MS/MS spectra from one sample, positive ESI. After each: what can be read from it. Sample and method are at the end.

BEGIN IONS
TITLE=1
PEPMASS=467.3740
97.0638 11 C6H9O+
240.0217 10
317.2467 11
389.3401 22 C26H45O2+ loss of C2H6O3
403.3531 26 C27H47O2+ loss of CH2O2 + H2O
404.3579 11
413.3421 29 C28H45O2+ loss of 3 H2O
414.3525 16
429.3419 34
431.3503 100 C28H47O3+ loss of 2 H2O
432.3609 22
433.3295 11 C27H45O4+ loss of CH6O
447.3471 15
449.3622 43 C28H49O4+ loss of H2O
END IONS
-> Tentative composition C28H51O5+. Retention 5.1 min.

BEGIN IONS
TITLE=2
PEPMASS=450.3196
75.0854 11
126.1341 10
163.1520 16
201.1665 32
203.1423 8 C14H19O+
215.1757 10
239.1638 11 C14H23O3+
321.2611 20 C17H37O5+
339.2730 17
414.2975 100 C26H40NO3+ loss of 2 H2O
415.3012 40
418.1058 9
432.3131 34 C26H42NO4+ loss of H2O
433.3157 15
END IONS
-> Ion C26H44NO5+, likely [M+H]+ of C26H43NO5; structure open. Class: Steroids and steroid derivatives. Retention 3.7 min.
Possible structures for C26H43NO5 [M+H]+ (probability): 26% glycodeoxycholic acid, CC(CCC(=O)NCC(=O)O)C1CCC2C3CCC4CC(O)CCC4(C)C3CC(O)C12C; 5% Glycohyodeoxycholic acid, CC(CCC(=O)NCC(=O)O)C1CCC2C3CC(O)C4CC(O)CCC4(C)C3CCC12C; 69% none of these

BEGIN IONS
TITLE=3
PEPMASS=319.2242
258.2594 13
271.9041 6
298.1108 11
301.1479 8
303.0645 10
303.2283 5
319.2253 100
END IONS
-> Tentative composition C20H31O3+. A better scan would help confirm this. Retention 4.6 min.

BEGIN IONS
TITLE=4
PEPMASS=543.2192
199.0205 17 C6H8NaO6+
200.0276 7
315.1514 6
341.2358 7
364.1814 6
364.6861 7
367.1884 100
368.1934 25
371.1511 8 C21H23O6+
429.1407 8
437.1870 9 C24H30NaO6+
529.2164 7
541.2657 7
543.2197 52 C27H36NaO10+ (precursor)
END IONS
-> Tentative composition C27H36NaO10+. Retention 4.0 min.
Possible structures for C27H36O10 [M+Na]+ (probability): 10% CCCCCc1cc(O)c2c(c1)OC(C)(C)C1CCC(C(=O)OC3OC(C(=O)O)C(O)C(O)C3O)=CC21; 4% CCCCCc1cc(OC2OC(C(=O)O)C(O)C(O)C2O)c2c(c1)OC(C)(C)C1CCC(C(=O)O)=CC21; 86% none of these

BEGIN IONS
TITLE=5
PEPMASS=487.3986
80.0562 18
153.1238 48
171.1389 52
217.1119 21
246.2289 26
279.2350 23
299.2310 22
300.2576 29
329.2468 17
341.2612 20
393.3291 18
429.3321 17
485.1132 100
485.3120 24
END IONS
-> Tentative composition C28H55O6+. A better scan would help confirm this. Much of the strong signal is not assigned to this ion. Retention 5.1 min.

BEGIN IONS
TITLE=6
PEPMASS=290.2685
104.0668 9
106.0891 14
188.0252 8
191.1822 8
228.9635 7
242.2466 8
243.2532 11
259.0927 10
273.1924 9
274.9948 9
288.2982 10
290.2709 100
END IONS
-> Tentative composition C16H36NO3+. A better scan would help confirm this. Retention 3.7 min.

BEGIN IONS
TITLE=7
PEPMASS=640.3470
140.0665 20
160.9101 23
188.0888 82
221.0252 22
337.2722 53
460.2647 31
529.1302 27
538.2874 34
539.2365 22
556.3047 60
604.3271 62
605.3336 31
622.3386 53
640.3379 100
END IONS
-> Ion formula C29H55NO12P+; adduct and structure open. A better scan would help confirm this. Retention 4.1 min.

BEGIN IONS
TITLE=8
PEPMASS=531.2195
283.0676 1
309.1832 10
353.2070 2
355.1873 38 C20H28NaO4+
356.1923 6
357.2092 1
373.1855 1
394.6859 1
444.6989 1
485.2092 5 C25H34NaO8+ loss of CH2O2
506.1991 1
528.6980 1
529.2376 2
531.2202 100 C26H36NaO10+ (precursor)
END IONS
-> Ion C26H36NaO10+, likely [M+Na]+ of C26H36O10; structure open. Retention 3.8 min.

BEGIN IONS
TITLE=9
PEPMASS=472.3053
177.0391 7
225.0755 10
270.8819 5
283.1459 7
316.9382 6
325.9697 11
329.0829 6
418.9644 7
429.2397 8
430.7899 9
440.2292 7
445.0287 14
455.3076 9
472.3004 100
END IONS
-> Ion formula C26H43NNaO5+; adduct and structure open. Another ion of the same compound would help confirm this. Retention 3.7 min.

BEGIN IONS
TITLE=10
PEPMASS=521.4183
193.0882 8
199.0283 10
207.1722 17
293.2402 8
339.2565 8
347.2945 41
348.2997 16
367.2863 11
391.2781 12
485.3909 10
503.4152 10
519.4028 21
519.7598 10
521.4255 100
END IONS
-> No annotation. Retention 4.9 min.

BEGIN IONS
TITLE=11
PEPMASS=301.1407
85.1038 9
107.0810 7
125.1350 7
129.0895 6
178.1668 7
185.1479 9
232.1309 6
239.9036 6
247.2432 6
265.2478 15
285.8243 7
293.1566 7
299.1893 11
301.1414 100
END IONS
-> Tentative composition C16H22NaO4+. A better scan would help confirm this. Retention 4.7 min.

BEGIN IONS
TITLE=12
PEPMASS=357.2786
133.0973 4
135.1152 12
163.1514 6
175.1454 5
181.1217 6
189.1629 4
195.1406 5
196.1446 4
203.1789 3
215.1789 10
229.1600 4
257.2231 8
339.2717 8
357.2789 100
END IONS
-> Ion formula C24H37O2+; adduct and structure open. Retention 4.1 min.

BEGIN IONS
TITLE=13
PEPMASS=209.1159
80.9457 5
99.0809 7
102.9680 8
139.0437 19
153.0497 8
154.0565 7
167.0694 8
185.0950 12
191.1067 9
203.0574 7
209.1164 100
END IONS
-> Ion formula C12H17O3+; adduct and structure open. A better scan would help confirm this. Retention 3.8 min.

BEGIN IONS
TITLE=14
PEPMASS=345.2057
93.0688 8 C7H9+
193.1179 14
215.0684 9 C13H11O3+
235.1734 8
247.2371 10
275.9362 8
284.1492 8
299.1981 55 C20H27O2+ loss of CH2O2
300.1956 17
323.1146 17
327.1968 72 C21H27O3+ loss of H2O
328.1974 8
343.2620 8
345.2032 100 C21H29O4+ (precursor)
END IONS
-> Tentatively 11-Nor-9-carboxy-.DELTA.9-THC, CCCCCc1cc(O)c2c(c1)OC(C)(C)C1CCC(C(=O)O)=CC21 (C21H28O4, [M+H]+). Retention 4.5 min.
Possible structures for C21H28O4 [M+H]+ (probability): 56% 11-Nor-9-carboxy-.DELTA.9-THC, CCCCCc1cc(O)c2c(c1)OC(C)(C)C1CCC(C(=O)O)=CC21; 44% none of these

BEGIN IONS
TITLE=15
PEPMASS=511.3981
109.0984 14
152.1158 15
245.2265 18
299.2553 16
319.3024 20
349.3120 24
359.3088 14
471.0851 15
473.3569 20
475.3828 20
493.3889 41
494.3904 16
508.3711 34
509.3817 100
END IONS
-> Neutral losses: H2O to 493.3889. Retention 5.1 min.

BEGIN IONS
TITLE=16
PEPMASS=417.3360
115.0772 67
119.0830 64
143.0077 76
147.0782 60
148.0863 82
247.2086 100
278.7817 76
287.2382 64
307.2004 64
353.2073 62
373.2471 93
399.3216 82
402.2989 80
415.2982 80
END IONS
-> Tentative composition C27H45O3+. Much of the strong signal is not assigned to this ion. Retention 4.6 min.

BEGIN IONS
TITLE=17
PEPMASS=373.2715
159.1169 24 C12H15+
161.1327 12 C12H17+
199.1451 20
221.1509 14 C14H21O2+
240.0088 11
259.1680 12 C17H23O2+
269.2634 13
271.1776 16
320.0644 14
329.9948 16
349.0031 12
355.2617 100 C24H35O2+ loss of H2O
356.2679 64
373.2696 12 C24H37O3+ (precursor)
END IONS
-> Tentative composition C24H37O3+. Retention 3.7 min.

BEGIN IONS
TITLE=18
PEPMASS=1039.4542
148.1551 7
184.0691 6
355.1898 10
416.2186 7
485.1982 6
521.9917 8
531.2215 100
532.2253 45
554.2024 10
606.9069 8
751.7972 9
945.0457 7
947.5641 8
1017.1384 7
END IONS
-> Tentative composition C52H72NaO20+. Another ion of the same compound would help confirm this. Much of the strong signal is not assigned to this ion. Retention 3.8 min.

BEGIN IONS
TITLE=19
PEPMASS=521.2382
181.1374 3
193.1192 3
194.1242 2
257.1536 5 C17H21O2+
299.2004 11 C20H27O2+
327.1953 42 C21H27O3+
328.1962 13
345.1631 4
345.2059 100 C21H29O4+
346.2090 23
347.2144 6
467.7402 2
503.2195 3
504.2265 5
END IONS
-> Tentative composition C27H37O10+. A better scan would help confirm this. Retention 4.0 min.
Possible structures for C27H36O10 [M+H]+ (probability): 14% CCCCCc1cc(O)c2c(c1)OC(C)(C)C1CCC(C(=O)OC3OC(C(=O)O)C(O)C(O)C3O)=CC21; 86% none of these

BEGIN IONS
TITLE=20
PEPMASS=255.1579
135.0785 16 C9H11O+
136.1272 9
137.0949 23 C9H13O+
153.0895 6 C9H13O2+
177.1236 7
193.1549 5
195.1359 100 C12H19O2+ loss of C2H4O2
196.1465 19
232.0989 8
END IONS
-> Ion C14H23O4+, likely [M+H]+ of C14H22O4; structure open. A better scan would help confirm this. Retention 3.7 min.

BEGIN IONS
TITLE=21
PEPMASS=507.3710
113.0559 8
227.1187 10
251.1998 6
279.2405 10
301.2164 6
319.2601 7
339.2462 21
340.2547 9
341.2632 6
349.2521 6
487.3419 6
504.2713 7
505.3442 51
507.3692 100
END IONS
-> Tentative composition C30H51O6+. A better scan would help confirm this. Retention 5.0 min.

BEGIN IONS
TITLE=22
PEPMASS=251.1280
177.0249 4
186.9444 4
209.1153 100 C12H17O3+ loss of C2H2O
210.1208 25
216.9879 2
227.9718 5
233.1488 6
245.0280 4
251.1313 4
END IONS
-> Tentative composition C14H19O4+. Retention 3.8 min.
Possible structures for C14H20O5 [M+H-H2O]+ (probability): 11% CCCCCc1oc(CCC(=O)O)c(C(=O)O)c1C; 89% none of these

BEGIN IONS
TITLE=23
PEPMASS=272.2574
104.0688 8 C4H10NO2+
228.0500 8
233.0405 8
249.0016 12
254.1629 12
254.2146 9
254.2473 100 C16H32NO+ loss of H2O
255.2581 7
256.2590 9
272.2572 58 C16H34NO2+ (precursor)
END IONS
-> Ion formula C16H34NO2+; adduct and structure open. A better scan would help confirm this. Retention 3.7 min.
Possible structures for C16H33NO2 [M+H]+ (probability): 10% 3-dehydrohexadecasphinganine, CCCCCCCCCCCCCC(=O)C(N)CO; 90% none of these

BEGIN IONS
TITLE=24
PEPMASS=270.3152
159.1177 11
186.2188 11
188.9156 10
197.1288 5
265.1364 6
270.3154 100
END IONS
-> Ion formula C18H40N+; adduct and structure open. Retention 4.1 min.

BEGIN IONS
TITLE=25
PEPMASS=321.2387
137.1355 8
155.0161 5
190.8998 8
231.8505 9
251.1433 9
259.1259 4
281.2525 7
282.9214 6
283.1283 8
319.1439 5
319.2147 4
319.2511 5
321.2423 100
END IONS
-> Tentative composition C20H33O3+. A better scan would help confirm this. Retention 4.8 min.

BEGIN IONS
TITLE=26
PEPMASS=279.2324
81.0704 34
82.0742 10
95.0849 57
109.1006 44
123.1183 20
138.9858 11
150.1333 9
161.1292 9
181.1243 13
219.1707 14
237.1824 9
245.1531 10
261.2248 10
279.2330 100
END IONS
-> Ion formula C18H31O2+; adduct and structure open. Retention 5.0 min.

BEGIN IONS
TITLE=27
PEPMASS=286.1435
82.9489 3
112.0741 7 C6H10NO+
135.0436 10 C8H7O2+
139.0376 3 C7H7O3+
147.9841 4
159.0362 3
171.0453 4
201.0533 54 C12H9O3+ loss of C5H11N
202.0540 6
223.0855 3
227.1170 3
251.2160 5
263.0882 3
286.1447 100 C17H20NO3+ (precursor)
END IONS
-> Tentatively Piperine, O=C(C=CC=Cc1ccc2c(c1)OCO2)N1CCCCC1 (C17H19NO3, [M+H]+). A better scan would help confirm this. Retention 3.9 min.
Possible structures for C17H19NO3 [M+H]+ (probability): 54% Piperine, O=C(C=CC=Cc1ccc2c(c1)OCO2)N1CCCCC1; 46% none of these

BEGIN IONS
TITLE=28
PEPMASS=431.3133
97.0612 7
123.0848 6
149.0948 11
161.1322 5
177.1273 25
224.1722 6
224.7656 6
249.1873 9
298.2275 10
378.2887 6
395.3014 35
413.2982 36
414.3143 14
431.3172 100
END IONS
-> Ion formula C27H43O4+; adduct and structure open. A better scan would help confirm this. Retention 4.4 min.

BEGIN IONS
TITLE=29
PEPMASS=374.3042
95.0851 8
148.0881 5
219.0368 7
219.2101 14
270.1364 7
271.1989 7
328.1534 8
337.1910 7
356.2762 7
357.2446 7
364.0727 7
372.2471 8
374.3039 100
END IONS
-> Tentative composition C22H41NNaO2+. Another ion of the same compound would help confirm this. Retention 5.1 min.

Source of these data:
Sample origin: Homo sapiens
Acquired on: maXis
Study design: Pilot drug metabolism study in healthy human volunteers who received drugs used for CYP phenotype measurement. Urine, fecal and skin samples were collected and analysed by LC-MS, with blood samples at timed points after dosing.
Dataset: DrugMetabolism
Keywords: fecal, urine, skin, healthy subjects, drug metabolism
